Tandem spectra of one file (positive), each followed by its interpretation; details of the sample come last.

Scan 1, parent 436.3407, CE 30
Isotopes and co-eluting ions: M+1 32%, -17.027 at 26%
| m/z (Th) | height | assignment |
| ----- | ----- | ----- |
| 57.0698 | 12 | C4H9+ |
| 57.9380 | 3 |  |
| 71.0854 | 19 | C5H11+ |
| 78.9953 | 4 |  |
| 92.0103 | 13 |  |
| 149.0229 | 100 | C8H5O3+ |
| 167.0333 | 22 | C8H7O4+ |
| 256.0623 | 4 |  |
| 272.0544 | 4 |  |
Identity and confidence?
C26H46NO4+; most likely C26H42O4 as [M+NH4]+. No structure assigned. Class: Benzene and substituted derivatives. (p = 0.91). It comes off at 19.2 min.
Candidates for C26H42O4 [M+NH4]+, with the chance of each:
  Dinonyl phthalate, CCCCCCCCCOC(=O)c1ccccc1C(=O)OCCCCCCCCC 0.11
  Octyl decyl phthalate, CCCCCCCCCCOC(=O)c1ccccc1C(=O)OCCCCCCCC 0.05
  1-O-heptyl 2-O-undecyl benzene-1,2-dicarboxylate, CCCCCCCCCCCOC(=O)c1ccccc1C(=O)OCCCCCCC 0.04
  bis(2-ethylheptyl) benzene-1,2-dicarboxylate, CCCCCC(CC)COC(=O)c1ccccc1C(=O)OCC(CC)CCCCC 0.03
  none of these 0.77

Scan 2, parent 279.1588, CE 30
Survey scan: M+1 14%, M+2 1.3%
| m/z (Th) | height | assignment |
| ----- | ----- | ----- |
| 57.0699 | 5 | C4H9+ |
| 71.0855 | 6 | C5H11+ |
| 149.0230 | 100 | C8H5O3+ |
| 167.0337 | 4 |  |
Identity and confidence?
[M+H]+ of C16H22O4; best candidate, uncertain: MEHP, CCCCC(CC)COC(=O)c1ccccc1C(=O)O. Class: Benzene and substituted derivatives. (p = 0.66). It comes off at 18.9 min.
Candidates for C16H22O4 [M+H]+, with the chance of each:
  MEHP, CCCCC(CC)COC(=O)c1ccccc1C(=O)O 0.66
  Octyl hydrogen phthalate, CCCCCCCCOC(=O)c1ccccc1C(=O)O 0.04
  none of these 0.30

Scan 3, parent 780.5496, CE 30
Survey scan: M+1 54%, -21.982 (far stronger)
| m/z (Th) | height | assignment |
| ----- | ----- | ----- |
| 55.0545 | 3 |  |
| 56.9239 | 3 |  |
| 67.0541 | 6 | C5H7+ |
| 69.0701 | 3 |  |
| 81.0695 | 5 | C6H9+ |
| 82.0734 | 3 |  |
| 83.0855 | 9 | C6H11+ |
| 86.0963 | 30 | C5H12N+ |
| 92.0064 | 7 |  |
| 92.0115 | 7 |  |
| 97.1009 | 6 | C7H13+ |
| 109.1419 | 3 |  |
| 135.1167 | 5 | C10H15+ |
| 138.0319 | 3 |  |
| 146.9813 | 100 | C2H5NaO4P+ |
| 184.0732 | 10 |  |
| 439.2219 | 5 | C21H37NaO6P+ |
| 575.4979 | 19 | C35H68NaO4+ |
| 597.4844 | 35 |  |
Which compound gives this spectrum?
C42H80NNaO8P+; most likely C42H80NO8P as [M+Na]+. No structure assigned. Class: Glycerophospholipids. (p = 0.81). It comes off at 19.2 min.

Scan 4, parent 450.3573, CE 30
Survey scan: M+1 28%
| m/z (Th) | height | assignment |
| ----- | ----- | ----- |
| 60.0809 | 100 | C3H10N+ |
| 92.9611 | 5 |  |
| 144.9354 | 5 |  |
| 145.9334 | 5 |  |
| 149.0237 | 13 | C8H5O3+ |
| 177.0459 | 5 |  |
| 278.3320 | 5 |  |
| 285.0568 | 5 |  |
| 289.9853 | 5 |  |
| 347.1477 | 5 |  |
Best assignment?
Best ion formula, uncertain: C27H48NO4+. (p = 0.88). It comes off at 19.2 min.

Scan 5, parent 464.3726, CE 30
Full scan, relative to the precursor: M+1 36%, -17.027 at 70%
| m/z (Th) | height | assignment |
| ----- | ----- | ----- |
| 57.0698 | 4 | C4H9+ |
| 66.0911 | 2 |  |
| 74.0963 | 100 | C4H12N+ |
| 81.9851 | 2 |  |
| 92.0099 | 2 |  |
| 149.0239 | 3 |  |
| 199.8072 | 2 |  |
| 353.7110 | 2 |  |
| 358.3102 | 2 |  |
What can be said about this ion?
Best ion formula, uncertain: C28H50NO4+. (p = 0.78). It comes off at 19.2 min.

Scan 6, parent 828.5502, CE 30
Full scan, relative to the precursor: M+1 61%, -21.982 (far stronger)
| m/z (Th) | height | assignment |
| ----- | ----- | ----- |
| 86.0964 | 71 | C5H12N+ |
| 92.0067 | 31 |  |
| 92.0130 | 38 |  |
| 107.9206 | 17 |  |
| 120.9357 | 19 |  |
| 146.9814 | 93 | C2H5NaO4P+ |
| 184.0732 | 54 |  |
| 234.1249 | 21 |  |
| 296.3598 | 20 |  |
| 440.6624 | 21 |  |
| 483.9761 | 20 |  |
| 535.0366 | 25 |  |
| 545.0511 | 21 |  |
| 607.6552 | 24 |  |
| 645.4777 | 100 |  |
| 719.3468 | 26 |  |
| 767.3385 | 23 |  |
What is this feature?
C46H80NNaO8P+; most likely C46H80NO8P as [M+Na]+. No structure assigned. This scan alone may not settle the call. (p = 0.79). It comes off at 19.1 min.

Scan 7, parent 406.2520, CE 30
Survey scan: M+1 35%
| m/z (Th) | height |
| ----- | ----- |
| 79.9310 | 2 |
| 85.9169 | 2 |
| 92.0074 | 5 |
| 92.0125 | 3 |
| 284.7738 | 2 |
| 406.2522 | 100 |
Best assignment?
Best ion formula, uncertain: C30H32N+. This scan alone may not settle the call. It comes off at 19.1 min.

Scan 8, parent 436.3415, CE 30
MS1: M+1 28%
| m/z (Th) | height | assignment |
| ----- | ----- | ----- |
| 57.0699 | 9 | C4H9+ |
| 71.0854 | 14 | C5H11+ |
| 92.0070 | 2 |  |
| 92.0131 | 2 |  |
| 99.9288 | 1 |  |
| 149.0229 | 100 | C8H5O3+ |
| 167.0335 | 15 | C8H7O4+ |
| 175.8592 | 1 |  |
| 262.1556 | 1 |  |
Which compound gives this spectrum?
C26H46NO4+; most likely C26H42O4 as [M+NH4]+. No structure assigned. Class: Benzene and substituted derivatives. (p = 0.93). It comes off at 19.1 min.
Candidates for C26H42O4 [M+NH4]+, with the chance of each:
  Dinonyl phthalate, CCCCCCCCCOC(=O)c1ccccc1C(=O)OCCCCCCCCC 0.11
  Octyl decyl phthalate, CCCCCCCCCCOC(=O)c1ccccc1C(=O)OCCCCCCCC 0.05
  1-O-heptyl 2-O-undecyl benzene-1,2-dicarboxylate, CCCCCCCCCCCOC(=O)c1ccccc1C(=O)OCCCCCCC 0.04
  bis(2-ethylheptyl) benzene-1,2-dicarboxylate, CCCCCC(CC)COC(=O)c1ccccc1C(=O)OCC(CC)CCCCC 0.03
  none of these 0.77

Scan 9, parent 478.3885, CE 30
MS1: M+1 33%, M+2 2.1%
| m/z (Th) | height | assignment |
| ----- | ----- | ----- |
| 71.0855 | 3 |  |
| 88.1118 | 100 | C5H14N+ |
| 92.0091 | 1 |  |
Annotation?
Best ion formula, uncertain: C29H52NO4+. (p = 0.90). It comes off at 19.0 min.

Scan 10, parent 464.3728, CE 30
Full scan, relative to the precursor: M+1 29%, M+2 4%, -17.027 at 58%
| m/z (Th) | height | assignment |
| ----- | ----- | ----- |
| 57.0698 | 4 |  |
| 74.0961 | 100 | C4H12N+ |
| 92.0050 | 2 |  |
| 92.0111 | 2 |  |
| 149.0229 | 3 |  |
Annotation?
Best ion formula, uncertain: C28H50NO4+. (p = 0.78). It comes off at 19.0 min.

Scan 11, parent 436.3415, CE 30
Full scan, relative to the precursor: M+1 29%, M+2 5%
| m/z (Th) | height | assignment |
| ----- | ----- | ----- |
| 57.0699 | 9 | C4H9+ |
| 71.0855 | 13 | C5H11+ |
| 92.0103 | 4 |  |
| 149.0229 | 100 | C8H5O3+ |
| 167.0333 | 13 | C8H7O4+ |
| 279.1592 | 1 |  |
| 356.1040 | 1 |  |
Identity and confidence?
C26H46NO4+; most likely C26H42O4 as [M+NH4]+. No structure assigned. (p = 0.93). It comes off at 19.0 min.
Candidates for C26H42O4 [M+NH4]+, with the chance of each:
  Dinonyl phthalate, CCCCCCCCCOC(=O)c1ccccc1C(=O)OCCCCCCCCC 0.11
  Octyl decyl phthalate, CCCCCCCCCCOC(=O)c1ccccc1C(=O)OCCCCCCCC 0.05
  1-O-heptyl 2-O-undecyl benzene-1,2-dicarboxylate, CCCCCCCCCCCOC(=O)c1ccccc1C(=O)OCCCCCCC 0.04
  bis(2-ethylheptyl) benzene-1,2-dicarboxylate, CCCCCC(CC)COC(=O)c1ccccc1C(=O)OCC(CC)CCCCC 0.03
  none of these 0.77

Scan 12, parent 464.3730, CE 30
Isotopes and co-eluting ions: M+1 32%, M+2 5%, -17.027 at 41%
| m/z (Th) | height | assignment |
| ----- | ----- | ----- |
| 57.0700 | 4 | C4H9+ |
| 74.0963 | 100 | C4H12N+ |
| 92.0094 | 1 |  |
| 149.0232 | 4 | C8H5O3+ |
Annotation?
Best ion formula, uncertain: C28H50NO4+. (p = 0.78). It comes off at 18.9 min.

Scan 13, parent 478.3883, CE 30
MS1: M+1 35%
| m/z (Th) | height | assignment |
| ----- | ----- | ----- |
| 71.0854 | 3 |  |
| 88.1117 | 100 | C5H14N+ |
| 92.0090 | 2 |  |
| 214.9100 | 1 |  |
| 220.2650 | 1 |  |
| 272.0373 | 1 |  |
| 355.9250 | 1 |  |
| 444.1050 | 1 |  |
What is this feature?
Best ion formula, uncertain: C29H52NO4+. (p = 0.71). It comes off at 19.2 min.

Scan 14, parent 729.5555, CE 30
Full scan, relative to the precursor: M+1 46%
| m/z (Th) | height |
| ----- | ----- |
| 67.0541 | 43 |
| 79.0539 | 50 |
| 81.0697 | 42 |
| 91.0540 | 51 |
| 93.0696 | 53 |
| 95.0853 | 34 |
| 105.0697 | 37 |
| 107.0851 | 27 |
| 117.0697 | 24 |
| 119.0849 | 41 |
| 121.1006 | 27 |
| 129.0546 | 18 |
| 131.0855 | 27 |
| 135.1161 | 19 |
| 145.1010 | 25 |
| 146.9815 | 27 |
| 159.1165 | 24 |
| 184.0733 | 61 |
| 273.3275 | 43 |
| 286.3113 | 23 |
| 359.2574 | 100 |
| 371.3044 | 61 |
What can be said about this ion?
Fragments with one fitting formula: 159.1165 C12H15+, 145.1010 C11H13+, 135.1161 C10H15+, 131.0855 C10H11+, 129.0546 C6H9O3+, 121.1006 C9H13+, 119.0849 C9H11+, 117.0697 C9H9+, 107.0851 C8H11+, 105.0697 C8H9+, 95.0853 C7H11+, 93.0696 C7H9+, 91.0540 C7H7+, 81.0697 C6H9+, 79.0539 C6H7+, 67.0541 C5H7+. It comes off at 19.1 min.

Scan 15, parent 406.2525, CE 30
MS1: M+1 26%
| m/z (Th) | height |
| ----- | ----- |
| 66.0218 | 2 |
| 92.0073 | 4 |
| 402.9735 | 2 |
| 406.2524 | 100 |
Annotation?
Best ion formula, uncertain: C30H32N+. This scan alone may not settle the call. It comes off at 19.0 min.

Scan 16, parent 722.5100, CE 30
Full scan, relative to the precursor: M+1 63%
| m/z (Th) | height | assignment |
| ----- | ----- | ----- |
| 67.0544 | 38 | C5H7+ |
| 79.0538 | 48 | C6H7+ |
| 81.0697 | 37 | C6H9+ |
| 91.0541 | 65 | C7H7+ |
| 93.0695 | 41 | C7H9+ |
| 119.0854 | 35 | C9H11+ |
| 121.1000 | 40 | C9H13+ |
| 138.0672 | 31 |  |
| 147.1159 | 36 | C11H15+ |
| 184.0730 | 100 | C5H15NO4P+ |
| 325.1555 | 35 | C17H26O4P+ |
| 358.6837 | 35 |  |
| 361.2737 | 79 | C23H37O3+ |
| 496.9059 | 44 |  |
| 506.8754 | 38 |  |
| 705.9584 | 39 |  |
What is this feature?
The ion is C41H73NO7P+. This scan alone may not settle the call. (p = 0.95). It comes off at 19.2 min.

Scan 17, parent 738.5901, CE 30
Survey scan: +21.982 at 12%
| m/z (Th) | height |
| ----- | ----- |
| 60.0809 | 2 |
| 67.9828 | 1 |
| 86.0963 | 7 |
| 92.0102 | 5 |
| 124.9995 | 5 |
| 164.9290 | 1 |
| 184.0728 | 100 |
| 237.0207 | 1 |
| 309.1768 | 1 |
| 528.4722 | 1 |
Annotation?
Fragments with one fitting formula: 86.0963 C5H12N+. It comes off at 19.1 min.

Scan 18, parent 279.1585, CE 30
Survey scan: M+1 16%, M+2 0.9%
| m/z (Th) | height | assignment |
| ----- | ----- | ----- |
| 57.0699 | 5 | C4H9+ |
| 71.0855 | 6 | C5H11+ |
| 149.0230 | 100 | C8H5O3+ |
| 167.0337 | 3 |  |
| 191.0697 | 1 |  |
What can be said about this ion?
[M+H]+ of C16H22O4; best candidate, uncertain: MEHP, CCCCC(CC)COC(=O)c1ccccc1C(=O)O. Class: Benzene and substituted derivatives. (p = 0.66). It comes off at 19.0 min.
Candidates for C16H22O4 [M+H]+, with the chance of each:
  MEHP, CCCCC(CC)COC(=O)c1ccccc1C(=O)O 0.66
  Octyl hydrogen phthalate, CCCCCCCCOC(=O)c1ccccc1C(=O)O 0.04
  none of these 0.30

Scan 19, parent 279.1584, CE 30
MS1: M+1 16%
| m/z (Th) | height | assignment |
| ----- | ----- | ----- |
| 57.0699 | 6 | C4H9+ |
| 71.0854 | 6 | C5H11+ |
| 92.0124 | 1 |  |
| 149.0230 | 100 | C8H5O3+ |
| 167.0337 | 4 | C8H7O4+ |
Annotation?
[M+H]+ of C16H22O4; best candidate, uncertain: MEHP, CCCCC(CC)COC(=O)c1ccccc1C(=O)O. (p = 0.66). It comes off at 19.2 min.
Candidates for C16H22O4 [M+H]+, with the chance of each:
  MEHP, CCCCC(CC)COC(=O)c1ccccc1C(=O)O 0.66
  Octyl hydrogen phthalate, CCCCCCCCOC(=O)c1ccccc1C(=O)O 0.04
  none of these 0.30

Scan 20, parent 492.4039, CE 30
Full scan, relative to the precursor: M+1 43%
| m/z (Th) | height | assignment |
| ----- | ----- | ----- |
| 57.0700 | 3 |  |
| 59.9272 | 2 |  |
| 85.1007 | 7 | C6H13+ |
| 92.0091 | 2 |  |
| 98.9355 | 2 |  |
| 102.1275 | 100 |  |
| 264.2679 | 6 | C18H34N+ |
| 291.7276 | 2 |  |
| 408.0212 | 2 |  |
| 482.2519 | 3 |  |
| 482.3223 | 3 |  |
Which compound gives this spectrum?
Best ion formula, uncertain: C30H54NO4+. (p = 0.81). It comes off at 19.2 min.

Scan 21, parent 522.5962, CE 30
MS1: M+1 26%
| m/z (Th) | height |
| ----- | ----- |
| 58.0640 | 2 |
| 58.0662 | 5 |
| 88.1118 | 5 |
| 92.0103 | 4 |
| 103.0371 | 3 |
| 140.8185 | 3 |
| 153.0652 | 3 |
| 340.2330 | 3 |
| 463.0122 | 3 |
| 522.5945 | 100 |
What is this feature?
Best ion formula, uncertain: C36H76N+. It comes off at 19.0 min.

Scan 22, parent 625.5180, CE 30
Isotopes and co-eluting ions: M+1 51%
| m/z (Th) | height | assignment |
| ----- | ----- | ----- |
| 57.0698 | 86 | C4H9+ |
| 67.0539 | 51 | C5H7+ |
| 71.0854 | 86 | C5H11+ |
| 79.0539 | 59 | C6H7+ |
| 81.0698 | 61 | C6H9+ |
| 83.0854 | 38 | C6H11+ |
| 85.1010 | 37 | C6H13+ |
| 91.0536 | 78 | C7H7+ |
| 93.0696 | 59 | C7H9+ |
| 95.0852 | 92 | C7H11+ |
| 105.0698 | 48 | C8H9+ |
| 107.0854 | 48 | C8H11+ |
| 109.1011 | 62 | C8H13+ |
| 117.0698 | 32 | C9H9+ |
| 119.0854 | 41 | C9H11+ |
| 131.0854 | 39 | C10H11+ |
| 145.1010 | 34 | C11H13+ |
| 159.1167 | 32 | C12H15+ |
| 214.9062 | 31 |  |
| 341.3051 | 100 | C21H41O3+ |
| 377.3425 | 26 |  |
| 523.0972 | 29 |  |
What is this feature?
Best ion formula, uncertain: C41H69O4+. This scan alone may not settle the call. (p = 0.73). It comes off at 19.1 min.

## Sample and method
Source: Mus musculus
Instrument: Thermo Q Exactive Orbitrap
Dose: 100 uM
Strain: 3T3-L1
Genotype: Bckdha knockout
Treatment: iso-FA 16:0[D7] tracer
Time: 96 h
Material: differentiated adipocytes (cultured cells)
Cobalamin: 500 nM
Project: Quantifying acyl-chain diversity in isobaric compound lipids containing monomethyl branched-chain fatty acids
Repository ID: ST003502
